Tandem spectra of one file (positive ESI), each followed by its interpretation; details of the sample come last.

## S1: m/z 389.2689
Tall, over 50% at m/z 353.248 [C24H33O2+ (2 H2O lost)].
Medium, 15 to 50% at m/z 371.259 [C24H35O3+ (H2O lost)] / 335.237 [C24H31O+ (3 H2O lost)] / 171.117 [C13H15+] / 159.117 [C12H15+] / 157.102 [C12H13+] / 147.117 [C11H15+] / 145.101 [C11H13+] / 135.117 [C10H15+] / 133.101 [C10H13+] / 121.101 [C9H13+] / 119.086 [C9H11+] / 107.086 [C8H11+] / 105.070 [C8H9+] / 95.086 [C7H11+] / 93.070 [C7H9+] / 81.070 [C6H9+].
Short, up to 15% at m/z 389.269 [C24H37O4+ (precursor)] / 354.252 / 317.226 [C24H29+ (H8O4 lost)] / 225.164 [C17H21+ (C7H16O4 lost)] / 213.164 [C16H21+ (C8H16O4 lost)] / 211.148 [C16H19+ (C8H18O4 lost)] / 199.149 [C15H19+ (C9H18O4 lost)] / 197.132 [C15H17+ (C9H20O4 lost)] / 185.133 [C14H17+] / 183.117 [C14H15+] / 177.128 [C12H17O+] / 175.112 [C12H15O+] / 173.132 [C13H17+] / 161.133 [C12H17+] / 149.133 [C11H17+] / 143.086 [C11H11+] / 131.086 [C10H11+] / 109.101 [C8H13+] / 67.055 [C5H7+].
ID: [M+H-2H2O]+ of C24H40O6; probably CC(CCC(=O)O)C1CCC2C3C(O)C(O)C4CC(O)CCC4(C)C3CC(O)C12C or a near isomer. Class: Steroids and steroid derivatives. Eluted at 293 s.
Structure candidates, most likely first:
3beta,7alpha,12alpha-Trihydroxychol-5-en-24-oic Acid, CC(CCC(=O)O)C1CCC2C3C(O)C=C4CC(O)CCC4(C)C3CC(O)C12C as [M+H-H2O]+ (11%)
CC(CCC(=O)O)C1CCC2C3C(O)C(O)C4CC(O)CCC4(C)C3CC(O)C12C as [M+H-2H2O]+ (5%)
CC(CCC(=O)O)C1CCC2C3C(=O)C(O)C4CC(O)CCC4(C)C3CCC12C as [M+H-H2O]+ (4%)
not listed (80%)

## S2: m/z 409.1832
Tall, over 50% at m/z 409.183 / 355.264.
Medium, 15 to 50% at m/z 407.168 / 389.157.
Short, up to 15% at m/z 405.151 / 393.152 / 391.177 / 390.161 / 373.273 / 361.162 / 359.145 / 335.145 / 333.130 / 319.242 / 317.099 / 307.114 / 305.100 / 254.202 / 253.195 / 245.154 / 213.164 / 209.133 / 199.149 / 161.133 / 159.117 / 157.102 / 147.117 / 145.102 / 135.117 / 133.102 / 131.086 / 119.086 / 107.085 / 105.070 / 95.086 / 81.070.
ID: Ion formula probably C19H30NaO8+. The call may need more than this one scan. Eluted at 297 s.

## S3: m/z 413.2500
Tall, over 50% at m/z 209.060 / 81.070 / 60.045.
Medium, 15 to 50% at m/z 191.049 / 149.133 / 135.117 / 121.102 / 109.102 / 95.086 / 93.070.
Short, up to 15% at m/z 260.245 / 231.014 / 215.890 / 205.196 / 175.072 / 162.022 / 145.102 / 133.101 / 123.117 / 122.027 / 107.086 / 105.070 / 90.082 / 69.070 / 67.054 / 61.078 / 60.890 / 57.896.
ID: Fragments with one fitting formula: 149.133 C11H17+, 145.102 C11H13+, 135.117 C10H15+, 133.101 C10H13+, 123.117 C9H15+, 121.102 C9H13+, 109.102 C8H13+, 107.086 C8H11+, 105.070 C8H9+, 95.086 C7H11+, 93.070 C7H9+, 81.070 C6H9+, 69.070 C5H9+, 67.054 C5H7+, 60.045 C2H6NO+. Eluted at 308 s.

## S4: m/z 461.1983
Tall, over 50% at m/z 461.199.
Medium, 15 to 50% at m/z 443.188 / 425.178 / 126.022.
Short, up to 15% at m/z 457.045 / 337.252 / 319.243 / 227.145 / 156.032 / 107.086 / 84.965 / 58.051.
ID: Losses from the precursor: H2O to 443.188, 2 H2O to 425.178. Fragments with one fitting formula: 107.086 C8H11+. Eluted at 293 s.

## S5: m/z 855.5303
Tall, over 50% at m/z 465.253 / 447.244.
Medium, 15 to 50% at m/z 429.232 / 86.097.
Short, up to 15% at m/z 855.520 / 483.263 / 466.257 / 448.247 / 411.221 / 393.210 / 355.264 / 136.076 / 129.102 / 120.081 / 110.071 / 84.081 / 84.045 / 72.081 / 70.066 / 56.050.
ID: Fragments with one fitting formula: 120.081 C8H10N+, 86.097 C5H12N+, 84.081 C5H10N+, 72.081 C4H10N+, 70.066 C4H8N+. Eluted at 296 s.

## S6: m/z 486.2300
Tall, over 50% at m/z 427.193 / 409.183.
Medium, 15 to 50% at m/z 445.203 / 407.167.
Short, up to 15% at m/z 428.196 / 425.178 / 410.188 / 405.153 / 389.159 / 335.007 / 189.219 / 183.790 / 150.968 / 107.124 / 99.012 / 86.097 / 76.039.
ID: Ranked ion formulas (unconfirmed): C18H36N3O12+ (score 0.40, explains 66%). Eluted at 300 s.

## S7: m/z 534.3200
Tall, over 50% at m/z 104.107 [C5H14NO+].
Medium, 15 to 50% at m/z 475.244 [C21H41NaO8P+ (C3H9N lost)].
Short, up to 15% at m/z 534.317 [C24H50NNaO8P+ (precursor)] / 476.248 / 351.253 / 184.074 / 146.982 [C2H5NaO4P+] / 86.097 [C5H12N+].
ID: A weak lead: LPC 16:0;O, C24H50NO8P, [M+Na]+. Eluted at 305 s.

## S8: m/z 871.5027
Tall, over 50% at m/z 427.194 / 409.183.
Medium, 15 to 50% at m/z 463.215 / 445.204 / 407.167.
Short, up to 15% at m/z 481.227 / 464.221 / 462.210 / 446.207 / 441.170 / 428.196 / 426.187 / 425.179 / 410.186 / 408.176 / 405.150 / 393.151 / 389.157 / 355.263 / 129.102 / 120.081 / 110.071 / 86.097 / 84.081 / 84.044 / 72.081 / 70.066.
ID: Fragments with one fitting formula: 86.097 C5H12N+, 70.066 C4H8N+. Eluted at 296 s.

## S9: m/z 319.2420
Tall, over 50% at m/z 319.242 [C24H31+ (precursor)] / 209.133 [C16H17+ (C8H14 lost)].
Short, up to 15% at m/z 277.196 / 263.179 / 250.172 / 249.164 / 237.165 [C18H21+ (C6H10 lost)] / 235.149 / 223.149 [C17H19+ (C7H12 lost)] / 211.148 [C16H19+ (C8H12 lost)] / 210.136 / 197.132 / 195.117 / 194.109 / 165.092 / 159.117 / 157.102 / 131.086 / 109.101 / 105.070 / 95.086 / 81.070.
ID: Ion formula probably C24H31+. This scan alone may not settle the call. Eluted at 294 s.

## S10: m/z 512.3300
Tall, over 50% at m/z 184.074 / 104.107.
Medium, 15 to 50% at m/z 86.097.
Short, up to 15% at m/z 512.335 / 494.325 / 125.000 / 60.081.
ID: Fragments with one fitting formula: 104.107 C5H14NO+, 86.097 C5H12N+, 60.081 C3H10N+. Eluted at 305 s.

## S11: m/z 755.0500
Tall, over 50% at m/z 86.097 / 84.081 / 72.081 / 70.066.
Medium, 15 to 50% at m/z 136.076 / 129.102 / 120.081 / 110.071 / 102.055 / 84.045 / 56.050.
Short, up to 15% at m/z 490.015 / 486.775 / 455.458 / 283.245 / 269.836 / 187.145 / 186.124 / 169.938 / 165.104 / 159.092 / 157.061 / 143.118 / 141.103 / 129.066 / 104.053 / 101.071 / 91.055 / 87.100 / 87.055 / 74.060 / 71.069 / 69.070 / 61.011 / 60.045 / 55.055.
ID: Fragments with one fitting formula: 136.076 C8H10NO+, 120.081 C8H10N+, 110.071 C5H8N3+, 102.055 C4H8NO2+, 101.071 C4H9N2O+, 87.055 C3H7N2O+, 86.097 C5H12N+, 84.081 C5H10N+, 84.045 C4H6NO+, 74.060 C3H8NO+, 72.081 C4H10N+, 70.066 C4H8N+, 60.045 C2H6NO+, 56.050 C3H6N+, 55.055 C4H7+. Eluted at 311 s.

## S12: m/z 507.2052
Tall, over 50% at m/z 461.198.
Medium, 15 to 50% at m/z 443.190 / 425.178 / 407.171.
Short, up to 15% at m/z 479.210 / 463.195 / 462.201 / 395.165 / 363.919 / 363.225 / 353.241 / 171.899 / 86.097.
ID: Losses from the precursor: CH2O2 + H2O to 443.190. Fragments with one fitting formula: 86.097 C5H12N+. Eluted at 293 s.

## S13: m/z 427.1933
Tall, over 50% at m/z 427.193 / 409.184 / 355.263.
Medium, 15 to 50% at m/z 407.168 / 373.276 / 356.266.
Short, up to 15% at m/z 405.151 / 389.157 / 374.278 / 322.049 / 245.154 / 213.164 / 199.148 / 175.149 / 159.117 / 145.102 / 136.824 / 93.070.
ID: Losses from the precursor: H2O to 409.184. Fragments with one fitting formula: 159.117 C12H15+, 145.102 C11H13+, 93.070 C7H9+. Eluted at 302 s.

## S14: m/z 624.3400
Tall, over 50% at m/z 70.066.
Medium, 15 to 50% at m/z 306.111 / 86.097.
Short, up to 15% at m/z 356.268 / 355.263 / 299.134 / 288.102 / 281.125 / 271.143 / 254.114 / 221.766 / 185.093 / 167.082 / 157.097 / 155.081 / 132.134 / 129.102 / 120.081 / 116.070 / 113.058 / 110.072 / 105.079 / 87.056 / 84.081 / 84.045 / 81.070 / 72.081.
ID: Fragments with one fitting formula: 157.097 C7H13N2O2+, 120.081 C8H10N+, 110.072 C5H8N3+, 86.097 C5H12N+, 84.081 C5H10N+, 81.070 C6H9+, 72.081 C4H10N+, 70.066 C4H8N+. Ranked ion formulas (unconfirmed): C33H46N5O7+ (score 0.12, explains 95%). Eluted at 304 s.

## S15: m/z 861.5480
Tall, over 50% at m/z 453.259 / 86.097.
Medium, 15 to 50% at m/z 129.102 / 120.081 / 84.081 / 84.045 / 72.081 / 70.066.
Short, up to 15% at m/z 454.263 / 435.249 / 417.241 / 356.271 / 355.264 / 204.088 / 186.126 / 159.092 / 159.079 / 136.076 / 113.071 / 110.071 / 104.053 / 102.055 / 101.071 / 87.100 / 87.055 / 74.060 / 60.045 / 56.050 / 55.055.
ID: Fragments with one fitting formula: 159.092 C10H11N2+, 136.076 C8H10NO+, 120.081 C8H10N+, 110.071 C5H8N3+, 102.055 C4H8NO2+, 86.097 C5H12N+, 84.081 C5H10N+, 84.045 C4H6NO+, 74.060 C3H8NO+, 72.081 C4H10N+, 70.066 C4H8N+, 56.050 C3H6N+. Eluted at 298 s.

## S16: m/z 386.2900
Tall, over 50% at m/z 105.070 [C8H9+].
Medium, 15 to 50% at m/z 386.292 [C21H40NO5+ (precursor)] / 109.101 [C8H13+] / 95.086 [C7H11+].
Short, up to 15% at m/z 298.014 / 183.175 [C12H23O+] / 165.165 / 123.117 [C9H15+] / 97.101 / 85.029 [C4H5O2+] / 83.086 [C6H11+] / 81.070 [C6H9+] / 67.055 [C5H7+] / 60.081 [C3H10N+].
ID: A weak lead: CAR 14:1;O, C21H39NO5, [M+H]+. Eluted at 304 s.

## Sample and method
Source: Mus musculus
MS platform: Q Exactive
Study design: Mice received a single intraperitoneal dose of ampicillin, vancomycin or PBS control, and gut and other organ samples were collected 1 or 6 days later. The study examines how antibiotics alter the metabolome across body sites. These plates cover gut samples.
Material: jejunum
Extract: methanol-water (1:1)
Method: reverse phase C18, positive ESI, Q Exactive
Dataset: ABX 3D Mouse Plates 1-16
